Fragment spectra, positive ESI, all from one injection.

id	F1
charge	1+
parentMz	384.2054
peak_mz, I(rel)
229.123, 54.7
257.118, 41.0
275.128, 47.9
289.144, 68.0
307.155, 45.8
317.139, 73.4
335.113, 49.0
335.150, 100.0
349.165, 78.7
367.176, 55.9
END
Unassigned. Retention 268 s.

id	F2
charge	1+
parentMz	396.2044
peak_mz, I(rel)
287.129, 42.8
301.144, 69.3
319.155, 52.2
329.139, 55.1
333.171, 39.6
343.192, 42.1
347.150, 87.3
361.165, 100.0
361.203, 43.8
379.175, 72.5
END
Formula candidates: C20H30NO7+, score 0.18. Retention 268 s.

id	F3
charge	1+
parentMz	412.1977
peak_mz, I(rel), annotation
117.055, 100.0, C5H9O3+
129.091, 19.6, C7H13O2+
145.086, 18.6, C7H13O3+
285.113, 16.1, C17H17O4+
317.139, 25.7, C18H21O5+ (loss of C2H9NO3)
345.134, 19.7, C19H21O6+ (loss of CH9NO2)
363.145, 30.4, C19H23O7+ (loss of CH7NO)
377.160, 25.1, C20H25O7+ (loss of H2O + NH3)
377.198, 16.1, 
395.170, 16.1, C20H27O8+ (loss of NH3)
END
C20H30NO8+; most likely C20H26O8 as [M+NH4]+. No structure assigned. This scan alone may not settle the call. Retention 269 s.

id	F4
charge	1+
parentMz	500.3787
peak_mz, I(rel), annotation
99.081, 4.9, C6H11O+
115.076, 15.6, C6H11O2+
117.055, 36.3, C5H9O3+
117.091, 100.0, C6H13O2+
129.091, 6.7, C7H13O2+
131.071, 6.7, C6H11O3+
175.133, 43.7, C9H19O3+
233.175, 19.3, C12H25O4+
291.217, 4.4, 
483.353, 8.2, C24H51O9+ (loss of NH3)
END
[M+NH4]+ of C24H50O9; probably PPG (8), CC(O)COC(C)COC(C)COC(C)COC(C)COC(C)COC(C)COC(C)CO or a near isomer. Retention 270 s.
Ranked candidates for C24H50O9 [M+NH4]+: 0.18 PPG (8), CC(O)COC(C)COC(C)COC(C)COC(C)COC(C)COC(C)COC(C)CO | 0.82 other

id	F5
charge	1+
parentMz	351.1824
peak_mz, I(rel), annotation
231.103, 72.4, C14H15O3+
231.138, 72.2, C15H19O2+
245.118, 65.3, C15H17O3+
259.097, 69.1, 
259.133, 75.4, C16H19O3+ (loss of C3H8O3)
273.149, 88.9, C17H21O3+ (loss of C2H6O3)
291.123, 61.1, C16H19O5+ (loss of C3H8O)
319.155, 75.9, C18H23O5+ (loss of CH4O)
333.170, 71.5, C19H25O5+ (loss of H2O)
351.181, 100.0, C19H27O6+ (precursor)
END
C19H27O6+; most likely C19H26O6 as [M+H]+. No structure assigned. Retention 270 s.

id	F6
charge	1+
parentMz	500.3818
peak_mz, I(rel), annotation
89.060, 7.8, C4H9O2+
115.076, 21.2, C6H11O2+
117.055, 20.9, C5H9O3+
117.091, 100.0, C6H13O2+
131.071, 25.5, C6H11O3+
133.086, 7.4, C6H13O3+
157.122, 7.1, C9H17O2+
175.133, 48.8, C9H19O3+
233.175, 18.1, C12H25O4+
483.353, 7.9, C24H51O9+ (loss of NH3)
END
[M+NH4]+ of C24H50O9; best candidate, uncertain: PPG (8), CC(O)COC(C)COC(C)COC(C)COC(C)COC(C)COC(C)COC(C)CO. Retention 272 s.
Ranked candidates for C24H50O9 [M+NH4]+: 0.61 PPG (8), CC(O)COC(C)COC(C)COC(C)COC(C)COC(C)COC(C)COC(C)CO | 0.05 OCCCOCCCOCCCOCCCOCCCOCCCOCCCOCCCO | 0.04 CC(O)COC(C)COC(C)COC(C)COCC(C)OCC(C)OCC(C)OCC(C)O | 0.30 other

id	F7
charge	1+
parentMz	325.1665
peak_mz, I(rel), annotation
173.096, 41.8, C12H13O+
177.091, 51.0, C11H13O2+
187.112, 41.7, C13H15O+
191.107, 48.1, C12H15O2+
205.123, 59.0, C13H17O2+
215.107, 50.3, C14H15O2+
233.118, 100.0, C14H17O3+ (loss of C3H8O3)
247.133, 56.8, C15H19O3+ (loss of C2H6O3)
251.128, 39.8, C14H19O4+ (loss of C3H6O2)
293.139, 48.7, C16H21O5+ (loss of CH4O)
END
C17H25O6+; most likely C17H24O6 as [M+H]+. No structure assigned. Retention 272 s.

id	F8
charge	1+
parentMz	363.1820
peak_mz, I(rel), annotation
229.123, 34.1, C15H17O2+
243.103, 40.5, C15H15O3+
243.138, 46.7, C16H19O2+
257.155, 38.2, C17H21O2+
271.134, 37.3, C17H19O3+ (loss of C3H8O3)
285.149, 50.0, C18H21O3+ (loss of C2H6O3)
303.160, 37.0, C18H23O4+ (loss of C2H4O2)
331.155, 55.1, C19H23O5+ (loss of CH4O)
345.170, 52.1, C20H25O5+ (loss of H2O)
363.180, 100.0, C20H27O6+ (precursor)
END
C20H27O6+; most likely C20H26O6 as [M+H]+. No structure assigned. Retention 272 s.

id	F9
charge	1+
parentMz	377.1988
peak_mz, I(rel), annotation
257.117, 23.2, C16H17O3+
285.150, 28.4, C18H21O3+ (loss of C3H8O3)
299.129, 30.9, C18H19O4+ (loss of C3H10O2)
299.165, 34.2, C19H23O3+ (loss of C2H6O3)
303.160, 31.1, C18H23O4+ (loss of C3H6O2)
327.160, 29.5, C20H23O4+ (loss of CH6O2)
345.134, 23.9, 
345.172, 33.2, C20H25O5+ (loss of CH4O)
359.186, 27.4, C21H27O5+ (loss of H2O)
377.197, 100.0, C21H29O6+ (precursor)
END
C21H29O6+; most likely C21H28O6 as [M+H]+. No structure assigned. Retention 274 s.

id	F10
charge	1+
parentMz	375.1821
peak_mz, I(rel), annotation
241.123, 27.3, C16H17O2+
255.140, 27.9, C17H19O2+
269.154, 27.0, C18H21O2+
283.134, 27.6, C18H19O3+ (loss of C3H8O3)
297.150, 27.9, C19H21O3+ (loss of C2H6O3)
315.160, 39.3, C19H23O4+ (loss of C2H4O2)
329.176, 26.8, C20H25O4+ (loss of CH2O2)
343.160, 32.9, 
357.170, 40.0, C21H25O5+ (loss of H2O)
375.180, 100.0, C21H27O6+ (precursor)
END
C21H27O6+; most likely C21H26O6 as [M+H]+. No structure assigned. Class: Prenol lipids. Retention 276 s.

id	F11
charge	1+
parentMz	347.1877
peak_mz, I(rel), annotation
142.087, 100.0, 
184.098, 30.4, 
269.119, 24.0, C17H17O3+ (loss of C3H10O2)
269.153, 25.1, 
287.129, 31.9, C17H19O4+ (loss of C3H8O)
287.165, 21.4, C18H23O3+ (loss of C2H4O2)
301.181, 22.2, C19H25O3+ (loss of CH2O2)
329.139, 21.0, 
329.176, 33.9, C20H25O4+ (loss of H2O)
347.186, 73.0, C20H27O5+ (precursor)
END
The ion is C20H27O5+. This scan alone may not settle the call. Retention 277 s.

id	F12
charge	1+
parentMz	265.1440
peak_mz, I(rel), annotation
119.086, 44.7, C9H11+
159.117, 46.2, C12H15+
191.107, 51.2, C12H15O2+ (loss of C3H6O2)
192.139, 100.0, 
205.086, 69.7, C12H13O3+ (loss of C3H8O)
205.123, 74.6, C13H17O2+ (loss of C2H4O2)
219.138, 52.4, C14H19O2+ (loss of CH2O2)
233.118, 53.2, C14H17O3+ (loss of CH4O)
247.133, 47.1, C15H19O3+ (loss of H2O)
265.145, 75.2, C15H21O4+ (precursor)
END
The ion is C15H21O4+. Retention 278 s.
Ranked candidates: 0.16 artemisinin, CC1CCC2C(C)C(=O)OC3OC4(C)CCC1C32OO4 as [M+H-H2O]+ | 0.07 pentalenolactone D, CC1C(=O)OCC2C(C(=O)O)=CC3CC(C)(C)CC312 as [M+H]+ | 0.04 CC(C(=O)O)=C1CCC2(C)CCC(=O)C(C)C2C1=O as [M+H]+ | 0.73 other

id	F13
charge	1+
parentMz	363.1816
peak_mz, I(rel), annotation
225.128, 34.3, C16H17O+
229.123, 33.9, C15H17O2+
243.137, 42.0, 
271.134, 40.8, C17H19O3+ (loss of C3H8O3)
285.149, 57.4, C18H21O3+ (loss of C2H6O3)
303.160, 43.8, C18H23O4+ (loss of C2H4O2)
313.144, 32.7, C19H21O4+ (loss of CH6O2)
331.161, 37.5, 
345.170, 45.0, C20H25O5+ (loss of H2O)
363.180, 100.0, C20H27O6+ (precursor)
END
C20H27O6+; most likely C20H26O6 as [M+H]+. No structure assigned. Retention 283 s.

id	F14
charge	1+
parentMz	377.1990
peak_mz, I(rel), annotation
211.112, 43.5, C15H15O+
285.113, 44.5, 
285.149, 63.0, C18H21O3+ (loss of C3H8O3)
299.165, 74.0, C19H23O3+ (loss of C2H6O3)
317.142, 51.1, 
327.160, 49.2, C20H23O4+ (loss of CH6O2)
345.133, 55.3, 
345.171, 85.8, C20H25O5+ (loss of CH4O)
359.156, 49.0, 
377.197, 100.0, C21H29O6+ (precursor)
END
Ion formula probably C21H29O6+. Retention 286 s.

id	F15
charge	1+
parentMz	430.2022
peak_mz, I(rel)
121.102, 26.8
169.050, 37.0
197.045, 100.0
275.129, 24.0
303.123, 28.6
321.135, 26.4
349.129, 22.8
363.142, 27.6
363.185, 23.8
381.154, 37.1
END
Reads as calcium adduct ion (CaC15H38N2O7S+). Retention 286 s.

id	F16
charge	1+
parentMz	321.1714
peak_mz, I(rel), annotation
201.092, 60.2, C13H13O2+
201.128, 55.7, C14H17O+
229.086, 54.0, 
229.122, 74.9, C15H17O2+ (loss of C3H8O3)
243.139, 69.9, C16H19O2+ (loss of C2H6O3)
261.114, 61.7, C15H17O4+ (loss of C3H8O)
261.150, 79.3, C16H21O3+ (loss of C2H4O2)
289.145, 86.4, C17H21O4+ (loss of CH4O)
303.160, 55.3, C18H23O4+ (loss of H2O)
321.170, 100.0, C18H25O5+ (precursor)
END
C18H25O5+; most likely C18H24O5 as [M+H]+. No structure assigned. Retention 287 s.

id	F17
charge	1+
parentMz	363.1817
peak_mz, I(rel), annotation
105.034, 75.5, C7H5O+
149.060, 30.1, C9H9O2+
163.076, 52.2, C10H11O2+
177.055, 40.1, C10H9O3+
191.071, 100.0, C11H11O3+
209.081, 35.4, C11H13O4+
285.149, 19.5, C18H21O3+ (loss of C2H6O3)
303.160, 20.7, C18H23O4+ (loss of C2H4O2)
331.155, 28.3, C19H23O5+ (loss of CH4O)
363.180, 50.9, C20H27O6+ (precursor)
END
C20H27O6+; most likely C20H26O6 as [M+H]+. No structure assigned. Retention 289 s.

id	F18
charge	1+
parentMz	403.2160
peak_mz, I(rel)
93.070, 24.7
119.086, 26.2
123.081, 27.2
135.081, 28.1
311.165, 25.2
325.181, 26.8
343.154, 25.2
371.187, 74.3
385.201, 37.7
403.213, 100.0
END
Fragments with one fitting formula: 119.086 C9H11+, 93.070 C7H9+. Retention 290 s.

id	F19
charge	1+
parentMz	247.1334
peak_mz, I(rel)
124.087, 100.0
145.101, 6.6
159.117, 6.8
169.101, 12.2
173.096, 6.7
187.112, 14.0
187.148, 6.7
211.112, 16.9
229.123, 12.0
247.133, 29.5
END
The ion is C15H19O3+. Retention 294 s.

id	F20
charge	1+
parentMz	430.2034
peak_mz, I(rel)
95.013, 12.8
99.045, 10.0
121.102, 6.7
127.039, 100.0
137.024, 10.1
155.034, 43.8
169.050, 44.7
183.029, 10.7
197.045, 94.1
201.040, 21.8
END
Fragments with one fitting formula: 121.102 C9H13+, 99.045 C5H7O2+, 95.013 C5H3O2+. Retention 296 s.

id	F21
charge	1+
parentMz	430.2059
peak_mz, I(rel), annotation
95.013, 11.9, C5H3O2+
99.045, 9.2, C5H7O2+
121.102, 10.4, C9H13+
127.039, 89.4, C6H7O3+
137.024, 10.0, C7H5O3+
155.034, 40.7, C7H7O4+
169.050, 43.1, C8H9O4+
183.029, 12.9, C8H7O5+
197.045, 100.0, C9H9O5+
201.040, 20.5, C8H9O6+
END
Ion formula probably C20H32NO9+. This scan alone may not settle the call. Retention 296 s.

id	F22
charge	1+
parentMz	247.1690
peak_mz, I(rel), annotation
124.087, 45.3, 
145.101, 7.0, C11H13+
173.096, 20.7, C12H13O+ (loss of C4H10O)
187.112, 6.2, C13H15O+ (loss of C3H8O)
204.115, 5.7, C13H16O2+•
205.123, 4.0, C13H17O2+ (loss of C3H6)
215.143, 17.2, C15H19O+ (loss of CH4O)
216.151, 3.8, 
217.159, 3.9, C15H21O+ (loss of CH2O)
247.170, 100.0, C16H23O2+ (precursor)
END
The ion is C16H23O2+. Retention 297 s.

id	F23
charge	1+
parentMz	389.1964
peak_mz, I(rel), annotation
103.055, 22.1, C8H7+
131.049, 91.3, C9H7O+
149.060, 18.8, C9H9O2+
163.076, 42.8, C10H11O2+
177.055, 21.1, C10H9O3+
191.071, 100.0, C11H11O3+
209.080, 16.0, 
297.149, 17.3, C19H21O3+ (loss of C3H8O3)
357.170, 19.5, C21H25O5+ (loss of CH4O)
389.195, 50.5, C22H29O6+ (precursor)
END
C22H29O6+; most likely C22H28O6 as [M+H]+. No structure assigned. Retention 301 s.

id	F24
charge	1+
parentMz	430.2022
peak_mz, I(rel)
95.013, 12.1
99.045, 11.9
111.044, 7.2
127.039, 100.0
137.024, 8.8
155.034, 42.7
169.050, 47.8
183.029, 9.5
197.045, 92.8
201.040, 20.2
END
Fragments with one fitting formula: 99.045 C5H7O2+, 95.013 C5H3O2+. Formula candidates: C19H32N3O6S+, score 0.12. Retention 302 s.

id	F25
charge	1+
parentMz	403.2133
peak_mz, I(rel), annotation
107.086, 28.3, C8H11+
133.102, 30.3, C10H13+
135.081, 28.6, C9H11O+
149.097, 32.9, C10H13O+
173.096, 29.3, C12H13O+
297.149, 28.5, C19H21O3+
311.165, 34.4, C20H23O3+ (loss of C3H8O3)
371.186, 47.0, C22H27O5+ (loss of CH4O)
385.200, 30.7, 
403.212, 100.0, C23H31O6+ (precursor)
END
C23H31O6+; most likely C23H30O6 as [M+H]+. No structure assigned. Retention 303 s.

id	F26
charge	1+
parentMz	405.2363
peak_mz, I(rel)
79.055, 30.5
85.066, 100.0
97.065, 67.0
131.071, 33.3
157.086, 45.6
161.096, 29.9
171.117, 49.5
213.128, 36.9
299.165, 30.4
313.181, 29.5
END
Fragments with one fitting formula: 171.117 C13H15+, 97.065 C6H9O+, 85.066 C5H9O+, 79.055 C6H7+. Retention 309 s.

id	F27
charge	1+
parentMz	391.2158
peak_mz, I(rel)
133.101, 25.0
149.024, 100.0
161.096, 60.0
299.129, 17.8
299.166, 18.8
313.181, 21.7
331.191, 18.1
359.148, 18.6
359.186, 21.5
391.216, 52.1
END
Fragments with one fitting formula: 133.101 C10H13+. Retention 311 s.

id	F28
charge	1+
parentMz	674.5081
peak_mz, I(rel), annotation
115.076, 13.4, C6H11O2+
117.091, 100.0, C6H13O2+
131.071, 4.3, C6H11O3+
175.133, 43.5, C9H19O3+
233.175, 13.5, C12H25O4+
END
Likely PPG (11), CC(O)COC(C)COC(C)COC(C)COC(C)COC(C)COC(C)COC(C)COC(C)COC(C)COC(C)CO (C33H68O12, [M+NH4]+). Class: Organooxygen compounds. Retention 312 s.
Ranked candidates for C33H68O12 [M+NH4]+: 0.71 PPG (11), CC(O)COC(C)COC(C)COC(C)COC(C)COC(C)COC(C)COC(C)COC(C)COC(C)COC(C)CO | 0.29 other

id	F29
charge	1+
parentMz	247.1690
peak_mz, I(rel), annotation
124.087, 100.0, 
131.086, 17.3, C10H11+
145.101, 16.5, C11H13+
159.081, 66.2, C11H11O+ (loss of C5H12O)
160.088, 40.5, C11H12O+•
173.096, 42.8, C12H13O+ (loss of C4H10O)
187.112, 20.8, C13H15O+ (loss of C3H8O)
187.148, 9.3, C14H19+ (loss of C2H4O2)
215.143, 71.8, C15H19O+ (loss of CH4O)
247.169, 69.2, C16H23O2+ (precursor)
END
The ion is C16H23O2+. Retention 313 s.

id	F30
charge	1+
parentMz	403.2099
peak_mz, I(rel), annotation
227.143, 34.0, C16H19O+
233.154, 47.0, C15H21O2+
273.148, 40.5, C17H21O3+
283.170, 38.7, C19H23O2+
325.180, 35.1, C21H25O3+ (loss of C2H6O3)
329.175, 100.0, C20H25O4+ (loss of C3H6O2)
353.175, 84.0, C22H25O4+ (loss of CH6O2)
371.186, 44.8, C22H27O5+ (loss of CH4O)
385.201, 29.9, C23H29O5+ (loss of H2O)
403.214, 47.9, C23H31O6+ (precursor)
END
Ion formula probably C23H31O6+. This scan alone may not settle the call. Retention 315 s.

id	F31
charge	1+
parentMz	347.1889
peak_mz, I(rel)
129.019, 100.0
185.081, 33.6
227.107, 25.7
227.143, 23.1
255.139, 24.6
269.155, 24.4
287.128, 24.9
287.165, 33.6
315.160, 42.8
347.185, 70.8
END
No annotation. Retention 315 s.

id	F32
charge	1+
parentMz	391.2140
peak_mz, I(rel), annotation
95.086, 17.7, C7H11+
119.086, 17.3, C9H11+
149.024, 100.0, C8H5O3+
161.097, 13.6, C11H13O+
299.130, 18.9, 
299.165, 18.3, C19H23O3+ (loss of C3H8O3)
313.182, 16.9, C20H25O3+ (loss of C2H6O3)
341.177, 17.0, C21H25O4+ (loss of CH6O2)
359.186, 24.7, C21H27O5+ (loss of CH4O)
391.214, 42.4, C22H31O6+ (precursor)
END
C22H31O6+; most likely C22H30O6 as [M+H]+. No structure assigned. Retention 319 s.

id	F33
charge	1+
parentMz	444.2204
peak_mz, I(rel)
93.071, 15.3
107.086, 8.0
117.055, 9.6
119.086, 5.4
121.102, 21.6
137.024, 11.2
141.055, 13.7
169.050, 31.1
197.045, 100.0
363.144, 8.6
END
Fragments with one fitting formula: 121.102 C9H13+, 119.086 C9H11+, 117.055 C5H9O3+, 107.086 C8H11+, 93.071 C7H9+. Retention 320 s.

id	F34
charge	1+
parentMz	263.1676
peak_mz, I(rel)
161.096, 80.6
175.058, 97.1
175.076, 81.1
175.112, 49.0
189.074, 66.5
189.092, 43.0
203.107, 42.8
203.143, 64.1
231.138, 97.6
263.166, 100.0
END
Unassigned. Retention 322 s.

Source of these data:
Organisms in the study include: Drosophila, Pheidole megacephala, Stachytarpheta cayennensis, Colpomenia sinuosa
Mass spectrometer: Q Exactive
Material: seawater dissolved organic matter
Method: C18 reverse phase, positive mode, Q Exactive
Extract: methanol (100%)
Latitude and longitude as deposited: 21.63 N, 158.05 W
Data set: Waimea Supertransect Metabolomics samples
